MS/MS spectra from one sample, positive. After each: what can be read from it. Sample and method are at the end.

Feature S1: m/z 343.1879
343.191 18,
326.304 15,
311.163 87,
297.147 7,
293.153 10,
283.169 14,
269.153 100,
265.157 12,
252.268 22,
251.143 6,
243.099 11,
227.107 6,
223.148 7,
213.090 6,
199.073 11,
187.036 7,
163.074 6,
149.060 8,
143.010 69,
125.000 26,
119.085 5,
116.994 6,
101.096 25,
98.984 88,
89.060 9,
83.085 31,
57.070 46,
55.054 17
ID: Low-mass fragments fit 119.085 C9H11+, 101.096 C6H13O+, 89.060 C4H9O2+, 83.085 C6H11+, 57.070 C4H9+, 55.054 C4H7+. Observed at 13.2 min.

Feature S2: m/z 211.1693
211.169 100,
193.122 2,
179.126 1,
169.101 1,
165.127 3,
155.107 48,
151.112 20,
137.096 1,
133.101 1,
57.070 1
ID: Losses from the precursor: C4H8 to 155.107. Fragments: 155.107 C9H15O2+, 151.112 C10H15O+. Ion C13H23O2+, likely [M+H]+ of C13H22O2; structure open. Confidence 0.79. Observed at 13.5 min.

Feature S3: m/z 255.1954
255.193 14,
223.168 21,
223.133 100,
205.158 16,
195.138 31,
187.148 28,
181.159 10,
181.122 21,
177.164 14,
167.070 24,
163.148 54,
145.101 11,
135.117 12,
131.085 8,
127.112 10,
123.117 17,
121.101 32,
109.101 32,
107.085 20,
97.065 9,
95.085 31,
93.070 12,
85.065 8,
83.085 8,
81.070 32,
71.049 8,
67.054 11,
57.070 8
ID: Composition C15H27O3+; not identified further. Confidence 1.00. Observed at 13.5 min.

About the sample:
Organism or sample type: Ostreopsis
Mass spectrometer: LTQ Orbitrap Elite
Run details: material: culture supernatant; extract: PPL solid phase extraction at pH 2
Study: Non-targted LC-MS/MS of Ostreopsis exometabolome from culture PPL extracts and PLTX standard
